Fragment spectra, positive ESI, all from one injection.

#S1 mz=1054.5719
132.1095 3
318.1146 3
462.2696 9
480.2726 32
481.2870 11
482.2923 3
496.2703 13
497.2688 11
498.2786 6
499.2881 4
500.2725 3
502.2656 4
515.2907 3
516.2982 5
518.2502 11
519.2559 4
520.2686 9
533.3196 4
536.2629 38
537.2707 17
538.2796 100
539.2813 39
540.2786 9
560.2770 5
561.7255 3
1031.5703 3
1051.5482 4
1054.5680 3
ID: Ion formula C52H90N2NaO14S2+; adduct and structure open. The selected precursor is its M+1 isotope peak. Observed at 4.4 min.

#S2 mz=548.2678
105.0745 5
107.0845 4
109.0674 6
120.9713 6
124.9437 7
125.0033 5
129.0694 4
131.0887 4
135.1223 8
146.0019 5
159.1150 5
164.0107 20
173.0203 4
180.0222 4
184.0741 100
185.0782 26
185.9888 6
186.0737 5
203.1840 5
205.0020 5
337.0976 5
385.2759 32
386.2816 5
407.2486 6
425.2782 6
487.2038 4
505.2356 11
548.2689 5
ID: Tentative composition C27H44NNaO7P+. Another ion of the same compound would help confirm this. Estimated probability 0.82. Observed at 6.3 min.
Assigned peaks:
  186.0737 = C6H13NNaO4+
  205.0020 = C8H7NaO3P+
  385.2759 = C25H37O3+
  505.2356 = C25H39NaO7P+ (loss of C2H5N)

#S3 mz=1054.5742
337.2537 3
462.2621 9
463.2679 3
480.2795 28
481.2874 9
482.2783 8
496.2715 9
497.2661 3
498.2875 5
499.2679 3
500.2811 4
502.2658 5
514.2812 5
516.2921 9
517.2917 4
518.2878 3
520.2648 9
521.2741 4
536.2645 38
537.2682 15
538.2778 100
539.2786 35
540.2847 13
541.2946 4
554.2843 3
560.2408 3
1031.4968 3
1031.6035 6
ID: Ion formula C52H90N2NaO14S2+; adduct and structure open. The selected precursor is its M+1 isotope peak. Observed at 4.4 min.

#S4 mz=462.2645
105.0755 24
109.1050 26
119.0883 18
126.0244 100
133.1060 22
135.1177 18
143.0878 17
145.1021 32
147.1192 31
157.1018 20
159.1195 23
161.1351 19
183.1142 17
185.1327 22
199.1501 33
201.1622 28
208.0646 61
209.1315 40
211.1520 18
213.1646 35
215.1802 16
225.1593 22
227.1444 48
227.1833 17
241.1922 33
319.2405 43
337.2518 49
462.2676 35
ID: Tentative composition C26H40NO4S+. Estimated probability 0.64. Observed at 4.6 min.
Assigned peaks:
  119.0883 = C6H15S+
  133.1060 = C7H17S+
  135.1177 = C10H15+
  145.1021 = C11H13+
  147.1192 = C8H19S+
  157.1018 = C12H13+
  159.1195 = C9H19S+
  161.1351 = C9H21S+
  185.1327 = C14H17+
  208.0646 = C7H14NO4S+
  209.1315 = C16H17+
  211.1520 = C13H23S+
  213.1646 = C16H21+
  215.1802 = C16H23+
  227.1444 = C16H19O+
  227.1833 = C14H27S+
  319.2405 = C24H31+
  337.2518 = C24H33O+
  462.2676 = precursor

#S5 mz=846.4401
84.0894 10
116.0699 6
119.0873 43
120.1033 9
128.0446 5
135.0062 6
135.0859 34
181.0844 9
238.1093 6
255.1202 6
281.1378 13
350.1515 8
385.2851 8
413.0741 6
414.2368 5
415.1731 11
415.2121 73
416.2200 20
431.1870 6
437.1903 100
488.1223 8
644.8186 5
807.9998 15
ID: Tentative composition C48H64NO12+. Another ion of the same compound would help confirm this. Estimated probability 0.67. Observed at 6.0 min.
Assigned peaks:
  116.0699 = C5H10NO2+
  120.1033 = C5H14NO2+
  238.1093 = C12H16NO4+
  281.1378 = C15H21O5+
  413.0741 = C17H17O12+
  414.2368 = C17H36NO10+
  415.2121 = C24H31O6+
  431.1870 = C27H27O5+
  437.1903 = C33H25O+
  488.1223 = C23H22NO11+

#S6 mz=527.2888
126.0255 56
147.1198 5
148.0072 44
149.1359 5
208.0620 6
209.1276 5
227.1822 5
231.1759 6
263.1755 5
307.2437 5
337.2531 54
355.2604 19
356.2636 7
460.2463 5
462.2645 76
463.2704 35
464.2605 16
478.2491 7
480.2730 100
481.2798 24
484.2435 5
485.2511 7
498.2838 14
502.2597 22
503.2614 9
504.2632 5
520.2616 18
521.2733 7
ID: Tentative formulas, best first: C30H43N2O4S+, score 0.15. Observed at 4.3 min.

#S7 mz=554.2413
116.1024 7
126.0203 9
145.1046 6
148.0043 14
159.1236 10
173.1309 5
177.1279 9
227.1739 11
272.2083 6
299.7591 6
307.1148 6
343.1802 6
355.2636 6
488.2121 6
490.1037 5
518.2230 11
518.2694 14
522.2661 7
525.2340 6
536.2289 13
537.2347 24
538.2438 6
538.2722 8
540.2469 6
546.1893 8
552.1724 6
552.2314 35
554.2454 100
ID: Mass differences fit HCl to 518.2694, 2 H2O to 518.2230. Observed at 4.5 min.

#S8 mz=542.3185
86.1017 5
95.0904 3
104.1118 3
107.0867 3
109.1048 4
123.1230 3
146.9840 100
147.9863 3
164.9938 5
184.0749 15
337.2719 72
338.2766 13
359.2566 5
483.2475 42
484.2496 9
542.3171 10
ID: C26H50NNaO7P+; most likely C26H50NO7P as [M+Na]+. No structure assigned. Likely class: Glycerophospholipids. Estimated probability 0.99. Observed at 6.3 min.
Assigned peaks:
  146.9840 = C4H4O4P+
  483.2475 = C23H41NaO7P+ (loss of C3H9N)
  542.3171 = precursor

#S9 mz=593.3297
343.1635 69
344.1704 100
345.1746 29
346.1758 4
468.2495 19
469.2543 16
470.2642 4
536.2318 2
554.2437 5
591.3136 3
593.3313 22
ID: C33H45N4O6+; most likely C33H44N4O6 as [M+H]+. No structure assigned. Likely class: Tetrapyrroles and derivatives. Estimated probability 0.87. Observed at 4.5 min.
Assigned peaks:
  468.2495 = C26H34N3O5+
  470.2642 = C26H36N3O5+
  593.3313 = precursor
Ranked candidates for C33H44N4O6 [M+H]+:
  12% CCC1=C(C)C(=O)NC1CC1=NC(=Cc2[nH]c(CC3NC(=O)C(CC)C3C)c(C)c2CCC(=O)O)C(CCC(=O)O)=C1C (in silico)
  4% CCC=C(C)C(Cc1[nH]c(C=C2N=C(CC3NC(=O)C(C)=C3CC)C(C)=C2CCC(=O)O)c(CCC(=O)O)c1C)NC=O
  84% something else

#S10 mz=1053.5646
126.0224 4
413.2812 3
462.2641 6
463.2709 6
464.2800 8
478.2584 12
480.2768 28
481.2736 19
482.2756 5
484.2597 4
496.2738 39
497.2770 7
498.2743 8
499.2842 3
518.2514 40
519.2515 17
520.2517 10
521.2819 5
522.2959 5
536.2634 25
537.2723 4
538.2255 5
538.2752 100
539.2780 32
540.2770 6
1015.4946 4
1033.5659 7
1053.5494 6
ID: Ion formula C52H90N2NaO14S2+; adduct and structure open. Some main peaks are unassigned, so the spectrum may be mixed. Observed at 4.5 min.

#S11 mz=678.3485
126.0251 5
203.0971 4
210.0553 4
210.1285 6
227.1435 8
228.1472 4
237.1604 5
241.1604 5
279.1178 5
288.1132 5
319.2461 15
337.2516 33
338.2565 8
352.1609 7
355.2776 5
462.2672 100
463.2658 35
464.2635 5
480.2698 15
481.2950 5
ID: [M+H]+ of C32H55NO12S; a weak lead is CC(CCC(=O)NCCS(=O)(=O)O)C1CCC2C3C(O)CC4CC(OC5OC(CO)C(O)C(O)C5O)CCC4(C)C3CC(O)C12C or something close to it. Likely class: Steroids and steroid derivatives. Estimated probability 0.52. Observed at 4.4 min.
Assigned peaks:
  210.0553 = C13H8NO2+
  210.1285 = C15H16N+
  227.1435 = C16H19O+
  279.1178 = C22H15+
  288.1132 = C9H22NO7S+
  337.2516 = C24H33O+
  462.2672 = C22H40NO9+
  464.2635 = C25H38NO7+
Ranked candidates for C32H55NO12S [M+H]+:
  43% CC(CCC(=O)NCCS(=O)(=O)O)C1CCC2C3C(O)CC4CC(OC5OC(CO)C(O)C(O)C5O)CCC4(C)C3CC(O)C12C
  57% something else

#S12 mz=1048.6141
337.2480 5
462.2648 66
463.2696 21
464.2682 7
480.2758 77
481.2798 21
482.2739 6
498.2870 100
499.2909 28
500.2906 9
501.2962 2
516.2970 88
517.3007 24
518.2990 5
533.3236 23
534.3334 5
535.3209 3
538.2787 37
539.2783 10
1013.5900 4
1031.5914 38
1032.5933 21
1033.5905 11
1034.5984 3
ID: Tentative composition C52H94N3O14S2+. Another ion of the same compound would help confirm this. Estimated probability 0.86. Observed at 4.7 min.
Assigned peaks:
  337.2480 = C19H33N2O3+
  1031.5914 = C52H91N2O14S2+ (loss of NH3)
  1032.5933 = C51H90N3O14S2+ (loss of CH4)

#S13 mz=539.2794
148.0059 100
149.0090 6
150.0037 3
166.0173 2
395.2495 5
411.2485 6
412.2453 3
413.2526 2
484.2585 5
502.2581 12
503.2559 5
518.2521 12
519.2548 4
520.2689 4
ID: Tentative composition C26H45NNaO7S+. The selected precursor is its M+1 isotope peak. Estimated probability 0.88. Observed at 4.4 min.

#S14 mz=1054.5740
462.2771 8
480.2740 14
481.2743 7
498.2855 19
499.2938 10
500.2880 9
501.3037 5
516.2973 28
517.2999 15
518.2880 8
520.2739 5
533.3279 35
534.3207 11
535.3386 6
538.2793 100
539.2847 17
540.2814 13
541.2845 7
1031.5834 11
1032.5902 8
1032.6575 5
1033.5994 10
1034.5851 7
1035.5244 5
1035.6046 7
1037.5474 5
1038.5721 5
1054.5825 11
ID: Ion formula C52H90N2NaO14S2+; adduct and structure open. The selected precursor is its M+1 isotope peak. Observed at 4.9 min.

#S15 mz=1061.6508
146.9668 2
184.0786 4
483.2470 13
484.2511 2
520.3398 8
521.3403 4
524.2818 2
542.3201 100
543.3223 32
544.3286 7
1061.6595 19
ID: Tentative composition C52H100N2NaO14P2+. Some main peaks are unassigned, so the spectrum may be mixed. Observed at 6.3 min.

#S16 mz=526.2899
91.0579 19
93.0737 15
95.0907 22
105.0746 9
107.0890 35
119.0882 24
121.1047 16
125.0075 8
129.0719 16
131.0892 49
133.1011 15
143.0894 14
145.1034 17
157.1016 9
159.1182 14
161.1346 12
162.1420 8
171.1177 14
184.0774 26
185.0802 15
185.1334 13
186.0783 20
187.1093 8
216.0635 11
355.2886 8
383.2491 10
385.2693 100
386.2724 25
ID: Ion formula C27H45NO7P+; adduct and structure open. A better scan would help confirm this. Some main peaks are unassigned, so the spectrum may be mixed. Observed at 6.3 min.

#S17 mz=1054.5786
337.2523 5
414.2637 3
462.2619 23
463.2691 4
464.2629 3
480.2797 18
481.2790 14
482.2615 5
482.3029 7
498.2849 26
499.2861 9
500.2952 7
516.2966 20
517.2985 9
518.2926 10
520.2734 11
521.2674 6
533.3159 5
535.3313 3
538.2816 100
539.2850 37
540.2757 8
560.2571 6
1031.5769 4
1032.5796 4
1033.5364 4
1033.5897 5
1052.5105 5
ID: Ion formula C52H90N2NaO14S2+; adduct and structure open. The selected precursor is its M+1 isotope peak. Observed at 4.9 min.

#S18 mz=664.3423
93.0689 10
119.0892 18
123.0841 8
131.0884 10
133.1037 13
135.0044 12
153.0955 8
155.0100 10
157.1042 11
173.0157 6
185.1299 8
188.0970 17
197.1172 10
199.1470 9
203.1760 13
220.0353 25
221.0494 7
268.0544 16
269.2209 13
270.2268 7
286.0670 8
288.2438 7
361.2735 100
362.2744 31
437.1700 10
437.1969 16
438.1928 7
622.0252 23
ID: C31H55NO12P+; most likely C31H54NO12P as [M+H]+. No structure assigned. A better scan would help confirm this. Estimated probability 0.75. Observed at 6.1 min.
Assigned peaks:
  93.0689 = C7H9+
  155.0100 = C3H8O5P+
  197.1172 = C11H17O3+
  199.1470 = C15H19+
  361.2735 = C23H37O3+
  437.1969 = C19H34O9P+
  438.1928 = C18H33NO9P+
Ranked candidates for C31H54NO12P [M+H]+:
  10% CCCCCC=CCC=CCC=CCC=CCCCC(=O)OC(CO)COP(=O)(O)OCCNCC1(O)OCC(O)C(O)C1O (in silico)
  3% CCCCCC=CCC=CCC=CCC=CCCCC(=O)OCC(O)COP(=O)(O)OCCNCC1(O)OCC(O)C(O)C1O (in silico)
  87% something else

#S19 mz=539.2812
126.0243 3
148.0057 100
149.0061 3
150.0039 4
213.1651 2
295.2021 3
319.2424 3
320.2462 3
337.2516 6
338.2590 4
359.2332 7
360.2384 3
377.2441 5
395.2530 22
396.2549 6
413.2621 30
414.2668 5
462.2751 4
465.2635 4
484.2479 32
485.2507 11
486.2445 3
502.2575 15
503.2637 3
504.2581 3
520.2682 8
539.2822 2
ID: [M+Na]+ of C26H45NO7S; a weak lead is Taurocholic acid, CC(CCC(=O)NCCS(=O)(=O)O)C1CCC2C3C(O)CC4CC(O)CCC4(C)C3CC(O)C12C or something close to it. The selected precursor is its M+1 isotope peak. Estimated probability 0.60. Observed at 4.7 min.

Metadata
Organism or sample type: Mus musculus
Mass spectrometer: maXis 4G
Preparation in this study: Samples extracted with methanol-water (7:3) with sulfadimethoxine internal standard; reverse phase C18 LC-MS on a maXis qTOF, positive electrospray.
Sample: extract: methanol-water (7:3); material: gallbladder; treatment: taurocholic acid gavage
Project: Bile acids gavage experiment
Tags: bile acids, mice
